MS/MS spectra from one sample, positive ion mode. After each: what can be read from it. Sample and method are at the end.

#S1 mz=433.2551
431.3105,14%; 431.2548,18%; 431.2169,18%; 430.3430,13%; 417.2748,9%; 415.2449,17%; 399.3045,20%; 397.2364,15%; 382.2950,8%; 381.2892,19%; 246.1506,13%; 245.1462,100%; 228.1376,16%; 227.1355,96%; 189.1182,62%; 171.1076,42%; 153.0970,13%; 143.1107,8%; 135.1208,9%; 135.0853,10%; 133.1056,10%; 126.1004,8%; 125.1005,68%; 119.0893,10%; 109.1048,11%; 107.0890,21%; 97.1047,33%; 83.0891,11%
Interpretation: Mass differences fit H2O to 415.2449, 2 H2O to 397.2364. Elutes at 287 s.

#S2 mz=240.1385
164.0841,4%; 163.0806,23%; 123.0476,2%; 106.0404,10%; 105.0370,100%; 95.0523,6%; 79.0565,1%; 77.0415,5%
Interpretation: Formula candidates: C8H22N3O3S+, score 0.08. Elutes at 275 s.

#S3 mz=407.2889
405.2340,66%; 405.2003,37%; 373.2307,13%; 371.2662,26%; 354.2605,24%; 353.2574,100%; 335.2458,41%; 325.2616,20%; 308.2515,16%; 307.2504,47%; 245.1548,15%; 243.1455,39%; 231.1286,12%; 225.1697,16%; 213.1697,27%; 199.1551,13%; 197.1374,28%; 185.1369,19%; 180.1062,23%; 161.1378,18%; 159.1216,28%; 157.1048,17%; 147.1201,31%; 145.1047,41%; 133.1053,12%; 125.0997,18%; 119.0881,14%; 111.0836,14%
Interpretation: Mass differences fit 3 H2O to 353.2574. Elutes at 264 s.

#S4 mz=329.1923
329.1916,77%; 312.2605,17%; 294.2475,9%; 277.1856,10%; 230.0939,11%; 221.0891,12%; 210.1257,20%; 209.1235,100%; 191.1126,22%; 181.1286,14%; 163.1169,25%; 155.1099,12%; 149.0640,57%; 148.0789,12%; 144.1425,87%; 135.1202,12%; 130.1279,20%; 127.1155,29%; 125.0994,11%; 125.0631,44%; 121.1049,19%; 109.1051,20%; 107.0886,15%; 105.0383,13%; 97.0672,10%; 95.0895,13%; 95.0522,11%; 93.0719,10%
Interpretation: Fragments with one fitting formula: 155.1099 C9H15O2+, 97.0672 C6H9O+, 93.0719 C7H9+. Elutes at 261 s.

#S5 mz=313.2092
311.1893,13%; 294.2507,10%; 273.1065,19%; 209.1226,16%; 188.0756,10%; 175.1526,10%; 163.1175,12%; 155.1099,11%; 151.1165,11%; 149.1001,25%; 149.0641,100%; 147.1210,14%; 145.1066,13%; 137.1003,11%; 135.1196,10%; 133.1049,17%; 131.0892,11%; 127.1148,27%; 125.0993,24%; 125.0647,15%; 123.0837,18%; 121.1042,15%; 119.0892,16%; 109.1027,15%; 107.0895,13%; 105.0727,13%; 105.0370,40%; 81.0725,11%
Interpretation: Fragments with one fitting formula: 135.1196 C10H15+, 109.1027 C8H13+, 81.0725 C6H9+. Elutes at 261 s.

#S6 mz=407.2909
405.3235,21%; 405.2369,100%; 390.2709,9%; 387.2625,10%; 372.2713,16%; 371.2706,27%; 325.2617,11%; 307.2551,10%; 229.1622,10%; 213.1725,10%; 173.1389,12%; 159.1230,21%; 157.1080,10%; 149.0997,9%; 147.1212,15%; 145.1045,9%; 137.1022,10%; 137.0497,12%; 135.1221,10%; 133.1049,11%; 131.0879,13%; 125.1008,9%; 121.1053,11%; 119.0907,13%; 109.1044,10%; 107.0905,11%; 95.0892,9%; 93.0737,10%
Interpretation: Mass differences fit 2 H2O to 371.2706. Elutes at 295 s.

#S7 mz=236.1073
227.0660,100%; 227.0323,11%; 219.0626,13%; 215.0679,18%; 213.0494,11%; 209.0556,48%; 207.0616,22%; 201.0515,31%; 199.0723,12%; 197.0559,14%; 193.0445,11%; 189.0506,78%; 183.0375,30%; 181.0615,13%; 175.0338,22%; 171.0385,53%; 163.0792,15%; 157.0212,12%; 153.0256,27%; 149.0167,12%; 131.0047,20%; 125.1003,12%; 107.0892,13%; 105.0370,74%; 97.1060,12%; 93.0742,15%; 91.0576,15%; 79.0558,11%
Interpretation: Fragments with one fitting formula: 79.0558 C6H7+. Elutes at 292 s.

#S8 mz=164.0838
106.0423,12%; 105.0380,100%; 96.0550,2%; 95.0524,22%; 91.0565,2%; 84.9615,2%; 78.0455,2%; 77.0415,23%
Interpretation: Formula candidates: C5H14N3OS+, score 0.09. Elutes at 271 s.

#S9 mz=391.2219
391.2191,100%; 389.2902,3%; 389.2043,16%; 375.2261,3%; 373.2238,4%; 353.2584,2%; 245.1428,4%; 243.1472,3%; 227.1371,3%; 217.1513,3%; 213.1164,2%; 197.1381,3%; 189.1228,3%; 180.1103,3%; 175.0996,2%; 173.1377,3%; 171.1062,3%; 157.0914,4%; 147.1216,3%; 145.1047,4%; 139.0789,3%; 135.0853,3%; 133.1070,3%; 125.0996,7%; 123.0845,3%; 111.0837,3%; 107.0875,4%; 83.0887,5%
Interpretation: Fragments with one fitting formula: 107.0875 C8H11+. Elutes at 265 s.

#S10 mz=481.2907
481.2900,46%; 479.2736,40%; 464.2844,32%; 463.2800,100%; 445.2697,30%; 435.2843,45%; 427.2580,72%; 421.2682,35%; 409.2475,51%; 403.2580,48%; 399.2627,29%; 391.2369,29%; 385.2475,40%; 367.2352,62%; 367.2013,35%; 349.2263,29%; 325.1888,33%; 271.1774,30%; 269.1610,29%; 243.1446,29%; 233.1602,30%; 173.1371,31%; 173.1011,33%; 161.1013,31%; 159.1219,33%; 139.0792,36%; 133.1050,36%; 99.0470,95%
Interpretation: Mass differences fit H2O to 463.2800, 2 H2O to 445.2697, CH2O2 to 435.2843, 3 H2O to 427.2580. Elutes at 257 s.

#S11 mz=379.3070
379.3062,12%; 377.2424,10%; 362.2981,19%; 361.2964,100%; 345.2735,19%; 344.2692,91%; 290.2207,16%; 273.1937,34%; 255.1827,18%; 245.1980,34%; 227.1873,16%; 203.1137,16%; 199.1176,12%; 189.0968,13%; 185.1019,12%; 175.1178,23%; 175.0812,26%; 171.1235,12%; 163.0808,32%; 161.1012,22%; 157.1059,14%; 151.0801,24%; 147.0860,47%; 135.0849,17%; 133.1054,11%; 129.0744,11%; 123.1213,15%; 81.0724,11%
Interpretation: Mass differences fit H2O to 361.2964, H2O + NH3 to 344.2692. Fragments with one fitting formula: 81.0724 C6H9+. Elutes at 288 s.

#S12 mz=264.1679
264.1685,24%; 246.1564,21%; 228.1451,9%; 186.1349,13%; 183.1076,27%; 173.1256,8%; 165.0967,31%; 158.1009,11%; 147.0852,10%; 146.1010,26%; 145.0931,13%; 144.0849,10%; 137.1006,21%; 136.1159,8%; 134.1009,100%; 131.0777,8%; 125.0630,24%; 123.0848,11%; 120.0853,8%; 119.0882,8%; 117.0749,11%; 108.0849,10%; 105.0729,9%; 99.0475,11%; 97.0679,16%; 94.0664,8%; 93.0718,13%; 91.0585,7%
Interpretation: Fragments with one fitting formula: 93.0718 C7H9+. Elutes at 293 s.

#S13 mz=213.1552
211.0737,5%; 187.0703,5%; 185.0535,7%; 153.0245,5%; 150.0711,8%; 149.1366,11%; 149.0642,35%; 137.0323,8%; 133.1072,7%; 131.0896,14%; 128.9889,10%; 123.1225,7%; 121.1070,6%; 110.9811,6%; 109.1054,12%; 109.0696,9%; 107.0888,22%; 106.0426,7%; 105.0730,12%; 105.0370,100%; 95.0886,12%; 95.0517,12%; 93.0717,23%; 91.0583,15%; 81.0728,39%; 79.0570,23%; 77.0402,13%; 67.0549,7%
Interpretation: Not annotated. Elutes at 279 s.

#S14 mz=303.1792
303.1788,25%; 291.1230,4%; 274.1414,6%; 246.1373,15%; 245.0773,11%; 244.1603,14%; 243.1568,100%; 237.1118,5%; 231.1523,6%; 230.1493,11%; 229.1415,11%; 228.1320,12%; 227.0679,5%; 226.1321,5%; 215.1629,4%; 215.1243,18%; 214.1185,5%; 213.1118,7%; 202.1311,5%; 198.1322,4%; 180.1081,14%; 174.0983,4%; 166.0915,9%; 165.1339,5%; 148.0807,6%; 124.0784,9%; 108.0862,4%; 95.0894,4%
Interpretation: Fragments with one fitting formula: 124.0784 C7H10NO+. Elutes at 286 s.

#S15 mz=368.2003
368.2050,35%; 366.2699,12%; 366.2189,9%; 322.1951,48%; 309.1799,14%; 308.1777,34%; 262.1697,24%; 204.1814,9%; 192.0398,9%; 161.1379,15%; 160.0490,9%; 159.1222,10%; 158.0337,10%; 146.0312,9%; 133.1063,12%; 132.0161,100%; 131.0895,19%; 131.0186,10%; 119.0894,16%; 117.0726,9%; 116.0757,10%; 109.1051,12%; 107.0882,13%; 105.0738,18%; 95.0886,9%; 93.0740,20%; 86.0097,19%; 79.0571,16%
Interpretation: Mass differences fit CH2O2 to 322.1951. Fragments with one fitting formula: 107.0882 C8H11+. Elutes at 293 s.

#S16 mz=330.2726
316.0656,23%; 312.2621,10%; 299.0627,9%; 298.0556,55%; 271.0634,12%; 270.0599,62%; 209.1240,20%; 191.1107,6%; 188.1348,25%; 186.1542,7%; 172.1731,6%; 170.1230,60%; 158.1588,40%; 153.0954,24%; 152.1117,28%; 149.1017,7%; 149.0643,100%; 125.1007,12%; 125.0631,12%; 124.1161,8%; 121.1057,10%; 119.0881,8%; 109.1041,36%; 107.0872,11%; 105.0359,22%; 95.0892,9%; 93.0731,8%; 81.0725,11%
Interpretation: Mass differences fit H2O to 312.2621. Fragments with one fitting formula: 107.0872 C8H11+. Elutes at 269 s.

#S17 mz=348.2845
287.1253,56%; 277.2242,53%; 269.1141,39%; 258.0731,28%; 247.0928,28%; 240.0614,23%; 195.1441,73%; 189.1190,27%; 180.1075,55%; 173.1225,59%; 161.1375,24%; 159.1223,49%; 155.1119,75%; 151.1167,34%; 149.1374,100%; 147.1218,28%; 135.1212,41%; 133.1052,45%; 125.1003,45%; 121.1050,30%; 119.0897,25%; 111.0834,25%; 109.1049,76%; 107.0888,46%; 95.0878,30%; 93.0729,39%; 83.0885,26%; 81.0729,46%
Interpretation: Fragments with one fitting formula: 95.0878 C7H11+. Elutes at 279 s.

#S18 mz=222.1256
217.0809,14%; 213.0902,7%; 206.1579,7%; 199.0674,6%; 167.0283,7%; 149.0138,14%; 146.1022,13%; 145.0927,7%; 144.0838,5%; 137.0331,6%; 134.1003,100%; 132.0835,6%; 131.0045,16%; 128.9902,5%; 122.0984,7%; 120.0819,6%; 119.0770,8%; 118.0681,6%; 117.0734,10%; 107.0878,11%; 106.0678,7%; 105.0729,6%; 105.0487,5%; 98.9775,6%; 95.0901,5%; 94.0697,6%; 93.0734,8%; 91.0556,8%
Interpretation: Fragments with one fitting formula: 122.0984 C8H12N+, 107.0878 C8H11+. Elutes at 268 s.

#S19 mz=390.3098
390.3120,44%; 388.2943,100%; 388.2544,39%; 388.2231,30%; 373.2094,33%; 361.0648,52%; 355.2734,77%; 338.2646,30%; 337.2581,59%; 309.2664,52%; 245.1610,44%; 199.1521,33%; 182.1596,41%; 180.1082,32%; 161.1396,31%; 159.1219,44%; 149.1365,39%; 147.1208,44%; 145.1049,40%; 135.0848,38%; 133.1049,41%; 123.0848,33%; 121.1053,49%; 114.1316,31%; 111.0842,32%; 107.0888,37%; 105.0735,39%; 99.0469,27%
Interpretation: Mass differences fit H2O + NH3 to 355.2734. Elutes at 269 s.

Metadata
Species: Homo sapiens
MS platform: impact
Study design: Fecal metabolomics of children and adolescents with type 1 diabetes compared with healthy controls. Stool extracts were analysed by untargeted LC-MS/MS, with solvent, resuspension and no-injection blanks and standard mixes as controls.
Sample: method: C18 reverse phase, positive ESI, Bruker Maxis Impact; material: feces; extract: methanol-water (1:1); clinical group: type 1 diabetes
Study: SEED Grants - - Fecal
Accession: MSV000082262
